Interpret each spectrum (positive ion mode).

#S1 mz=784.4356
strong (>30%): 129.0901 [C7H13O2+] 257.1371 [C13H21O5+] 157.0877 [C8H13O3+] 115.0744 [C6H11O2+] 271.1598 371.2004 [C26H27O2+]
medium (5-30%): 143.0694 [C7H11O3+] 731.3907 [C36H59O15+ loss of 2 H2O + NH3] 159.1373 [C9H19O2+] 129.0555 [C6H9O3+] 158.0916 385.2116 372.2168 [C22H30NO4+] 133.0867 [C6H13O3+] 357.1900 [C18H29O7+] 402.2103 215.1282 [C11H19O4+] 73.0659 [C4H9O+] 315.1792 [C16H27O6+] 116.0773 259.1413 639.1819
Call: Ion formula probably C36H66NO17+. Estimated probability 0.66. Elutes at 4.1 min.

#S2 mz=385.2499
strong (>30%): 385.2492 [C23H33N2O3+ (precursor)]
medium (5-30%): 178.0736 177.0647 [C9H9N2O2+]
weak (<5%): 179.0799 254.0608 163.0524 [C13H7+] 149.0234 [C8H5O3+] 282.1064 149.0715 [C8H9N2O+] 147.1062 202.0750 248.9662 161.0714 [C9H9N2O+] 121.0767 [C7H9N2+] 299.7458 170.9536 180.0875 121.1002 [C9H13+] 152.9491 265.0454 351.8887 155.8461
Call: Ion formula probably C23H33N2O3+. Estimated probability 0.84. Elutes at 2.9 min.
Possible structures for C23H32N2O3 [M+H]+ (probability): 0.22 CC1CCC2C(C)(C)C(O)CCC2(C)C12Cc1c(O)cc3c(c1O2)C(N)=NC3; 0.09 CC1CCC2C(C)(C)C(O)CCC2(C)C12Cc1c(O)cc3c(c1O2)CNC3=N; 0.69 none of these

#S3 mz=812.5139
strong (>30%): 812.5190 [C43H74NO13+ (precursor)] 125.0959 [C8H13O+] 129.0903 [C7H13O2+] 179.1062 [C11H15O2+] 199.1332 [C11H19O3+] 777.4843 [C43H69O12+ loss of H2O + NH3] 181.1228 [C11H17O2+] 157.0849 [C8H13O3+] 271.1552 [C14H23O5+]
medium (5-30%): 778.4952 385.2236 [C20H33O7+] 183.1037 197.1172 [C11H17O3+] 165.0905 [C10H13O2+] 363.2173 [C21H31O5+] 381.2315 143.0701 [C7H11O3+] 759.4664 [C43H67O11+ loss of 2 H2O + NH3] 561.3433 397.2593 [C22H37O6+] 107.0856 [C8H11+] 111.0800 [C7H11O+]
Call: Ion formula probably C43H74NO13+. Estimated probability 0.54. Elutes at 4.9 min.

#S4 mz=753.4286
strong (>30%): 229.1449 [C12H21O4+] 173.1535 [C10H21O2+] 87.0800 [C5H11O+] 343.2161 369.1003
medium (5-30%): 603.3381 [C30H51O12+] 717.4185 311.0604 [C10H15O11+] 489.2712 [C24H41O10+] 129.0525 279.1497 165.0773 [C6H13O5+] 508.2843 97.0690 604.3480 147.0653 [C6H11O4+] 375.2028 [C18H31O8+] 457.2772 [C24H41O8+] 230.1505 361.2249 [C18H33O7+] 247.1583 111.0423 [C6H7O2+]
Call: [M+H]+ of C36H64O16; probably CCC(C)C(O)C(=O)OC(C(=O)OC(C(=O)OC(C(=O)OC(C(=O)OCC(O)C(O)C(O)C(O)CO)C(C)CC)C(C)CC)C(C)CC)C(C)CC or a near isomer. Estimated probability 0.74. Elutes at 4.0 min.
Possible structures for C36H64O16 [M+H]+ (probability): 0.30 CCC(C)C(O)C(=O)OC(C(=O)OC(C(=O)OC(C(=O)OC(C(=O)OCC(O)C(O)C(O)C(O)CO)C(C)CC)C(C)CC)C(C)CC)C(C)CC; 0.10 Hormonemate C, CCC(C)C(O)C(=O)OC(C(=O)OC(C(=O)OC(C(=O)OC(C(=O)OC(C(O)CO)C(O)C(O)CO)C(C)CC)C(C)CC)C(C)CC)C(C)CC; 0.60 none of these

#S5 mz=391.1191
strong (>30%): 391.1182 [C23H19O6+ (precursor)]
medium (5-30%): 348.0988 333.0752 [C20H13O5+ loss of C3H6O] 319.0953 [C20H15O4+ loss of C3H4O2] 347.0914 [C21H15O5+ loss of C2H4O] 305.0826 [C19H13O4+ loss of C4H6O2] 376.0938 320.1002 304.0740 332.0660 361.0763
weak (<5%): 334.0760 377.1007 [C22H17O6+ loss of CH2] 349.1054 [C21H17O5+ loss of C2H2O] 375.0860 [C22H15O6+ loss of CH4] 294.0585 330.0875 359.0932 [C22H15O5+ loss of CH4O] 291.1011 [C19H15O3+] 306.0845 185.0571 316.0756
Call: Ion formula probably C23H19O6+. Estimated probability 0.79. Elutes at 3.5 min.

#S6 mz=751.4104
strong (>30%): 157.0872 [C8H13O3+] 129.0914 [C7H13O2+] 271.1566 [C14H23O5+]
medium (5-30%): 371.2127 715.4014 87.0808 [C5H11O+] 505.2637 [C24H41O11+] 130.0992 215.1241 405.2101 81.0327 [C5H5O+] 217.2595
weak (<5%): 733.2437 158.0865 117.0498 159.1366 271.1234 372.2142 257.1383 291.1384 147.0996 387.2278
Call: Ion formula probably C36H63O16+. Estimated probability 0.89. Elutes at 4.3 min.

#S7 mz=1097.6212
strong (>30%): 144.1016 [C7H14NO2+] 172.1331 [C9H18NO2+] 343.2238 371.2199 1069.6273 [C52H89N6O17+ loss of CO] 357.2036 172.0968 [C8H14NO3+] 329.2095
medium (5-30%): 200.1272 [C10H18NO3+] 1070.6284 258.1293 182.1160 357.2370 158.1181 [C8H16NO2+] 154.1236 [C9H16NO+] 515.3185 272.1485 884.5209 325.1997 186.1193 856.5140 898.5395
Call: Ion formula probably C53H89N6O18+. Estimated probability 0.89. Elutes at 5.4 min.
Possible structures for C53H88N6O18 [M+H]+ (probability): 0.34 Streptodepsipeptide P11A, CCC1OC(=O)C(C(C)C)NC(=O)C(C)OC(=O)C(C(C)C)NC(=O)C(C(C)C)OC(=O)C(C(C)C)NC(=O)C(C)OC(=O)C(C(C)C)NC(=O)C(C(C)C)OC(=O)C(C(C)C)NC(=O)C(C)OC(=O)C(C(C)C)NC1=O; 0.66 none of these

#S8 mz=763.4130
strong (>30%): 129.0904 [C7H13O2+] 157.0860 [C8H13O3+] 271.1532 [C14H23O5+]
medium (5-30%): 173.1542 [C10H21O2+] 371.2061 [C19H31O7+] 207.0885 [C8H15O6+] 304.1302 159.1370 [C9H19O2+] 745.4057 [C37H61O15+ loss of H2O] 215.1270 [C11H19O4+] 87.0789 [C5H11O+] 229.1411 [C12H21O4+] 321.1612 [C25H21+] 410.1876 121.0673 329.2031 97.0631 [C6H9O+] 385.2366 [C24H33O4+] 340.0774 280.0842 221.0795 [C12H13O4+] 205.1451 [C10H21O4+]
Call: Likely CCC(C)C(OC(=O)C(OC(C)=O)C(C)C)C(=O)OC(C(=O)OC(C(=O)OC(C(=O)OCC(O)C(O)C(O)C(O)CO)C(C)CC)C(C)CC)C(C)CC (C37H64O17, [M+H-H2O]+). Estimated probability 0.78. Elutes at 4.1 min.
Possible structures for C37H64O17 [M+H-H2O]+ (probability): 0.78 CCC(C)C(OC(=O)C(OC(C)=O)C(C)C)C(=O)OC(C(=O)OC(C(=O)OC(C(=O)OCC(O)C(O)C(O)C(O)CO)C(C)CC)C(C)CC)C(C)CC; 0.22 none of these

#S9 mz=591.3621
strong (>30%): 144.1024 [C7H14NO2+] 343.2254 [C17H31N2O5+] 172.0968 [C8H14NO3+]
medium (5-30%): 72.0813 [C4H10N+] 172.1348 [C9H18NO2+] 371.2158 272.1519 514.3154 [C25H44N3O8+ loss of C2H7NO2] 344.2318 273.1555 574.3335 [C27H48N3O10+ loss of NH3]
weak (<5%): 372.2251 [C15H34NO9+] 145.1065 542.3118 443.2444
Call: Ion formula probably C27H51N4O10+. This scan alone may not settle the call. Estimated probability 0.66. Elutes at 3.4 min.

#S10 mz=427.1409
strong (>30%): 427.1415 [C23H23O8+ (precursor)] 339.0515 [C18H11O7+ loss of C5H12O]
medium (5-30%): 311.0569 [C17H11O6+] 340.0560 283.0609 [C16H11O5+] 310.0489 338.0457
weak (<5%): 379.0840 [C21H15O7+ loss of C2H8O] 309.0413 [C17H9O6+] 383.1146 [C21H19O7+ loss of C2H4O] 312.0631 255.0665 [C15H11O4+] 281.0460 [C16H9O5+] 325.0752 337.0337 399.1457 284.0652
Call: Tentatively COc1c2c(cc3oc4c(C(O)CC(C)(C)O)ccc(O)c4c(=O)c13)OC1OC=CC21 (C23H22O8, [M+H]+). Estimated probability 0.69. Elutes at 3.2 min.
Possible structures for C23H22O8 [M+H]+ (probability): 0.69 COc1c2c(cc3oc4c(C(O)CC(C)(C)O)ccc(O)c4c(=O)c13)OC1OC=CC21; 0.31 none of these

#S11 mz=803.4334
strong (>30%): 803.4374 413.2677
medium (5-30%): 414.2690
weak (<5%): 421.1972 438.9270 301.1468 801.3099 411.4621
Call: [M+K]+ of C42H68O12; a weak lead is Dinactin, CCC1CC2CCC(O2)C(C)C(=O)OC(C)CC2CCC(O2)C(C)C(=O)OC(CC)CC2CCC(O2)C(C)C(=O)OC(C)CC2CCC(O2)C(C)C(=O)O1 or something close to it. This ion alone may not settle the call. Estimated probability 0.68. Elutes at 5.2 min.

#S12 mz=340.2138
strong (>30%): 109.1012 [C8H13+] 152.0703 [C8H10NO2+] 137.0585 [C8H9O2+] 109.0648 [C7H9O+] 322.1985 [C18H28NO4+ loss of H2O]
medium (5-30%): 290.1755 [C17H24NO3+ loss of CH6O2] 81.0684 [C6H9+] 124.0745 [C7H10NO+] 110.0609 [C6H8NO+] 156.0654 [C7H10NO3+] 266.1730 [C15H24NO3+ loss of C3H6O2] 154.0859 [C8H12NO2+] 95.0489 [C6H7O+] 180.0664 [C9H10NO3+] 186.1103 [C9H16NO3+] 96.0530 79.0528 [C6H7+] 154.1195 297.0724 283.0534 282.0494 105.0433
Call: Ion formula probably C18H30NO5+. Estimated probability 0.80. Elutes at 3.0 min.
Possible structures for C18H31NO6 [M+H-H2O]+ (probability): 0.21 CCC=C(C)C(O)C(C)C(=O)NCC(=O)C(C)C(O)C(C)C(=O)OC; 0.79 none of these

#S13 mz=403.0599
strong (>30%): 403.0583 [C20H16ClO7+ (precursor)] 345.0153 [C17H10ClO6+ loss of C3H6O] 373.0095 [C18H10ClO7+ loss of C2H6] 388.0351
medium (5-30%): 329.9924 359.0300 [C18H12ClO6+ loss of C2H4O] 302.0005 317.0230 [C16H10ClO5+ loss of C4H6O2] 327.0035 [C17H8ClO5+ loss of C3H8O2] 346.0165 344.0067 342.0281 360.0388 374.0150 299.0098 [C16H8ClO4+] 355.0005 357.9890 314.0253 389.0363 361.0475 [C18H14ClO6+ loss of C2H2O] 300.9963 331.0394 [C17H12ClO5+ loss of C3H4O2]
Call: Ion C20H16ClO7+, likely [M+H]+ of C20H15ClO7; structure open. Estimated probability 0.83. Elutes at 3.6 min.
Possible structures for C20H15ClO7 [M+H]+ (probability): 0.25 6-methoxyl austocystin A, COc1cc2oc3cc4c(c(OC)c3c(=O)c2c(OC)c1Cl)C1C=COC1O4; 0.14 COc1c2c(c(OC)c3c(=O)c4c(OC)c(Cl)ccc4oc13)C1C=COC1O2; 0.61 none of these

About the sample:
Acquired on: Maxis II HD Bruker q-TOF
Material: 8-hydroxy-3-methyl-1-oxo-3,4-dihydroisochromene-5-carboxylic acid
Run type: standard
Dataset: NIH NGC Natural Products 2406 Standards analyzed by untargeted LC-MS/MS in positive ionization mode - part 1
Tags: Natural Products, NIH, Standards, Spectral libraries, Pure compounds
